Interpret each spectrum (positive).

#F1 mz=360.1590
105.033/22 (C7H5O+), 107.049/18 (C7H7O+), 120.080/8 (C8H10N+)
130.066/10 (C9H8N+), 132.080/42 (C9H10N+), 162.066/9
163.072/8, 205.091/9, 218.096/14 (C16H12N+)
220.111/57 (C16H14N+), 221.115/9, 227.072/7
233.046/8, 238.123/21 (C16H16NO+), 239.127/7
241.077/8, 245.080/17, 258.077/16
271.060/20, 285.076/55 (C19H11NO2+•), 286.075/10
287.091/19, 297.112/7, 298.085/25 (C20H12NO2+ loss of C3H10O)
301.140/9, 310.044/8, 315.085/7
325.105/8, 326.077/21, 342.150/7 (C23H20NO2+ loss of H2O)
343.082/15, 343.118/100, 344.091/11
344.117/20, 345.096/7, 345.123/7
Annotation?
Ion C23H22NO3+, likely [M+H]+ of C23H21NO3; structure open. A better scan would help confirm this. (p = 0.91). RT 334 s.
Chance of each structure for C23H21NO3 [M+H]+: (2,3-diphenylmorpholin-2-yl) benzoate, O=C(OC1(c2ccccc2)OCCNC1c1ccccc1)c1ccccc1, p=0.16 | something else, p=0.84

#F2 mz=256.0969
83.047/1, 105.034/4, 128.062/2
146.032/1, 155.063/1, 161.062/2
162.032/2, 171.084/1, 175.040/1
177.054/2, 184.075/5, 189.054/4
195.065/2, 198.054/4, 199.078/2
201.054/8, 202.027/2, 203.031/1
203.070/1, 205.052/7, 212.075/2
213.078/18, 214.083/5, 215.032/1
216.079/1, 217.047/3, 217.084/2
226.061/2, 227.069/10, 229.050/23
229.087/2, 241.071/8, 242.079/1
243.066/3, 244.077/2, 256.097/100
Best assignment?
Ion C15H14NO3+, likely [M+H]+ of C15H13NO3; structure open. RT 334 s.

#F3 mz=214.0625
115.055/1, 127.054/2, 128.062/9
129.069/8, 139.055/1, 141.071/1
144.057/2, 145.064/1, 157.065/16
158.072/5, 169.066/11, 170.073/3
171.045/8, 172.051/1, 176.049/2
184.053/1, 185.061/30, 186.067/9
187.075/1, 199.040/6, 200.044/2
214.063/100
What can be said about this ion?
Losses from the precursor: CO2 to 170.073, C3H2O3 to 128.062. Tentative formulas, best first: C10H13ClNO2+ 0.41. RT 322 s.

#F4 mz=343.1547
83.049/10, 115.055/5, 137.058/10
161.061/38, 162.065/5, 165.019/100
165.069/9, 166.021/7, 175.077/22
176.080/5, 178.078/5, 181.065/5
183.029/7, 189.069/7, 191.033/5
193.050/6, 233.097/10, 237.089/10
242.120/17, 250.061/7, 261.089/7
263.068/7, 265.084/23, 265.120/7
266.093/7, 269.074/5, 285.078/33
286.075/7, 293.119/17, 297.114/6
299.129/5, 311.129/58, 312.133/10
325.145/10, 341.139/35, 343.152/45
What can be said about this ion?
Ion C20H23O5+, likely [M+H]+ of C20H22O5; structure open. RT 339 s.

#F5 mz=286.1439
99.008/2, 120.080/6 (C8H10N+), 128.049/2
130.066/7 (C9H8N+), 132.080/3, 134.060/24 (C8H8NO+)
144.080/5 (C10H10N+), 158.059/4, 160.076/6 (C10H10NO+)
176.071/5 (C10H10NO2+), 184.076/6 (C12H10NO+), 186.053/4
188.070/11 (C11H10NO2+ loss of C6H10O), 202.087/2, 204.065/3
212.070/12 (C13H10NO2+ loss of C4H10O), 229.086/5 (C14H13O3+ loss of C3H7N), 230.081/100 (C13H12NO3+ loss of C4H8)
231.085/15, 266.069/2, 273.065/4
275.075/4, 286.145/12 (C17H20NO3+ (precursor))
Annotation?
Ion C17H20NO3+, likely [M+H]+ of C17H19NO3; structure open. (p = 0.89). RT 332 s.

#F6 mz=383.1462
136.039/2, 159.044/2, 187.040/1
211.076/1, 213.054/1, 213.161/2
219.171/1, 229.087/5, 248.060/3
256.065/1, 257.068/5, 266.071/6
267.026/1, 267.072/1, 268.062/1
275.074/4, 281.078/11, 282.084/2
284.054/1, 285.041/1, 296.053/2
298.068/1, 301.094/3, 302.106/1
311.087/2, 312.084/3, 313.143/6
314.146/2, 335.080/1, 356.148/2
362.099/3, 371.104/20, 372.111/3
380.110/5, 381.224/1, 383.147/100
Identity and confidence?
Best ion formula, uncertain: C20H24NaO6+. A better scan would help confirm this. RT 331 s.

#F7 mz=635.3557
86.096/5 (C5H12N+), 120.081/18 (C8H10N+), 177.102/5 (C10H13N2O+)
188.143/4, 205.096/8, 229.087/8 (C14H13O3+)
233.166/3, 245.164/6 (C15H21N2O+), 261.160/3
262.119/7 (C13H16N3O3+), 273.163/5 (C21H21+), 304.156/2
313.089/2, 323.148/8, 324.156/3
326.138/100 (C19H20NO4+), 327.143/16, 328.145/6
329.139/12, 331.189/21, 332.191/3
333.205/5, 335.220/3, 337.143/4
347.208/4, 364.164/3, 375.209/4
405.130/9 (C20H17N6O4+), 406.131/5 (C23H20NO6+), 409.196/3
488.296/3, 494.282/3, 522.277/5 (C33H36N3O3+)
607.359/8 (C33H47N6O5+ loss of CO), 608.366/3, 635.357/18 (C34H47N6O6+ (precursor))
What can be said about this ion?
Best ion formula, uncertain: C34H47N6O6+. (p = 0.58). RT 340 s.
Chance of each structure for C34H46N6O6 [M+H]+: CC(C)CC1NC(=O)CNC(=O)C(CC(C)C)NC(=O)C(Cc2ccccc2)NC(=O)CNC(=O)C(Cc2ccccc2)NC1=O, p=0.29 | something else, p=0.71

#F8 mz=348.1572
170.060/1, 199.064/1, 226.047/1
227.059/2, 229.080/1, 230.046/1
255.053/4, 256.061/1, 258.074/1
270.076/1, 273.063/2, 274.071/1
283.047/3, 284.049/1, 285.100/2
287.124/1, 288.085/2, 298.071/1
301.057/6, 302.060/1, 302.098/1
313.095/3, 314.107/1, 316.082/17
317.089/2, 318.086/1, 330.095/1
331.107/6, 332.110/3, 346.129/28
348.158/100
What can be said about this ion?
Composition C20H23NNaO3+; not identified further. Another ion of the same compound would help confirm this. RT 320 s.

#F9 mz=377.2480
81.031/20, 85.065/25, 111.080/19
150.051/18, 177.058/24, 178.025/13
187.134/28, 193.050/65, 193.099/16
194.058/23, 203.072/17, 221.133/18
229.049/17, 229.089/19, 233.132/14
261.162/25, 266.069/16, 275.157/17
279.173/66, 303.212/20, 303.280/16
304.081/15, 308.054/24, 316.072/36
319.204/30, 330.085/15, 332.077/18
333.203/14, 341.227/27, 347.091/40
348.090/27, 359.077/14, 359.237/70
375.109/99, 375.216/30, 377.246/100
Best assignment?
Losses from the precursor: H2O to 359.237, 2 H2O to 341.227. Low-mass fragments fit 85.065 C5H9O+. RT 336 s.

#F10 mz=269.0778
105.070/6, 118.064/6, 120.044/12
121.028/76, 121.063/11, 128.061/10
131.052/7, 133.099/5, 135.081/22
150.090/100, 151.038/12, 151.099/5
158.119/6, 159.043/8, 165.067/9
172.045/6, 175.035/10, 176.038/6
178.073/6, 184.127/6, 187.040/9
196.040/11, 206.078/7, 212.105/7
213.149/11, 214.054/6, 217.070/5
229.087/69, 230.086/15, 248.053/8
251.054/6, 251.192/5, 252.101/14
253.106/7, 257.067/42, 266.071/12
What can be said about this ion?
Best ion formula, uncertain: C14H14NaO4+. A better scan would help confirm this. Much of the strong signal is not assigned to this ion. RT 325 s.

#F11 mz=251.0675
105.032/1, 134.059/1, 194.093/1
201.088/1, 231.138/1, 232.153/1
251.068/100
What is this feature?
Composition C14H12NaO3+; not identified further. Another ion of the same compound would help confirm this. RT 319 s.

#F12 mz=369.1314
175.039/1 (C10H7O3+), 187.037/1, 203.071/4 (C12H11O3+)
204.073/1, 267.064/29, 268.066/4
285.074/13 (C14H14NaO5+ loss of C5H8O), 286.077/2, 369.132/100 (C19H22NaO6+ (precursor))
What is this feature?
[M+Na]+ of C19H22O6; a weak lead is CC(C)CC(=O)OC1c2c(ccc3ccc(=O)oc23)OC(C)(C)C1O or something close to it. Likely class: Coumarins and derivatives. (p = 0.51). RT 347 s.
Chance of each structure for C19H22O6 [M+Na]+: CCC(C)C(=O)OC1c2c(ccc3ccc(=O)oc23)OC(C)(C)C1O, p=0.08 | CC(C)CC(=O)OC1c2c(ccc3ccc(=O)oc23)OC(C)(C)C1O, p=0.04 | CCC(C)C(=O)OC1C(O)c2c(ccc3ccc(=O)oc23)OC1(C)C, p=0.04 | something else, p=0.84

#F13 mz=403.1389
134.061/3, 159.068/2, 183.031/5
184.037/2, 189.056/3 (C11H9O3+), 197.056/2
206.121/2, 211.021/2, 227.052/2
244.062/2, 258.054/3, 259.056/2
267.060/2, 299.089/2, 301.066/5
313.065/3, 321.099/2, 327.092/2
329.067/4 (C17H13O7+ loss of C4H10O), 330.071/12 (C17H14O7+•), 331.071/2
340.057/3, 341.097/2, 343.067/3
345.097/2, 355.083/8 (C19H15O7+ loss of C2H8O), 357.063/3
358.068/2, 359.067/2, 373.093/64 (C19H17O8+ loss of C2H6)
374.094/13, 383.200/3, 388.122/5
389.114/3, 401.210/2, 403.140/100 (C21H23O8+ (precursor))
Annotation?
[M+H]+ of C21H22O8; a weak lead is Nobiletin, COc1ccc(-c2cc(=O)c3c(OC)c(OC)c(OC)c(OC)c3o2)cc1OC or something close to it. Likely class: Flavonoids. (p = 0.55). RT 315 s.
Chance of each structure for C21H22O8 [M+H]+: Nobiletin, COc1ccc(-c2cc(=O)c3c(OC)c(OC)c(OC)c(OC)c3o2)cc1OC, p=0.21 | COc1ccc(OC)c(-c2cc(=O)c3c(OC)c(OC)c(OC)c(OC)c3o2)c1, p=0.10 | Hexamethylquercetagetin, COc1ccc(-c2oc3cc(OC)c(OC)c(OC)c3c(=O)c2OC)cc1OC, p=0.08 | 3,3',4',5,6,8-Hexamethoxyflavone, COc1ccc(-c2oc3c(OC)cc(OC)c(OC)c3c(=O)c2OC)cc1OC, p=0.04 | something else, p=0.57

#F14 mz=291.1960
85.064/15 (C5H9O+), 97.066/3, 131.049/3
133.066/2, 137.059/6 (C8H9O2+), 147.043/3
147.081/5 (C10H11O+), 147.117/2, 151.073/5
152.033/2, 161.095/3, 161.131/5
165.127/2, 171.114/2, 174.102/2
175.043/4, 185.063/3, 187.044/2
189.057/4, 189.126/17 (C13H17O+), 207.138/67 (C13H19O2+ loss of C5H8O)
208.141/10, 209.148/2, 229.085/7
230.091/4, 251.068/70, 252.074/8
266.070/3, 267.034/4, 267.080/2
269.079/11, 270.074/5, 274.069/2
275.077/5, 275.197/3, 291.196/100 (C18H27O3+ (precursor))
Which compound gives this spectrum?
Best ion formula, uncertain: C18H27O3+. (p = 0.72). RT 340 s.

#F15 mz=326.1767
77.038/3, 85.065/4, 105.034/100 (C7H5O+)
106.037/9, 121.065/17 (C8H9O+), 129.068/2
131.086/2, 133.067/2, 145.068/5
155.085/2, 159.081/3, 161.096/3
171.082/2, 172.090/5, 187.113/55
188.115/10, 205.123/23 (C13H17O2+), 206.123/3
211.075/2, 213.057/2, 217.054/2
228.064/3, 239.073/10, 242.085/4
255.068/3, 258.080/2, 259.099/2
266.122/2, 270.077/8, 271.094/9
285.113/6, 297.116/7, 308.166/47 (C20H22NO2+ loss of H2O)
309.169/11, 324.123/3, 326.176/18 (C20H24NO3+ (precursor))
What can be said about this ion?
Best ion formula, uncertain: C20H24NO3+. Another ion of the same compound would help confirm this. (p = 0.73). RT 321 s.

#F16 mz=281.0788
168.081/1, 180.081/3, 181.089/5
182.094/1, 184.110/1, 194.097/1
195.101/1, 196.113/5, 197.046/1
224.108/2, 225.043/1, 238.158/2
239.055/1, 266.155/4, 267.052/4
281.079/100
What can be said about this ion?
Best ion formula, uncertain: C15H14NaO4+. A better scan would help confirm this. RT 342 s.

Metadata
Organism: Citrus sinensis
Mass spectrometer: maXis 4G
Preparation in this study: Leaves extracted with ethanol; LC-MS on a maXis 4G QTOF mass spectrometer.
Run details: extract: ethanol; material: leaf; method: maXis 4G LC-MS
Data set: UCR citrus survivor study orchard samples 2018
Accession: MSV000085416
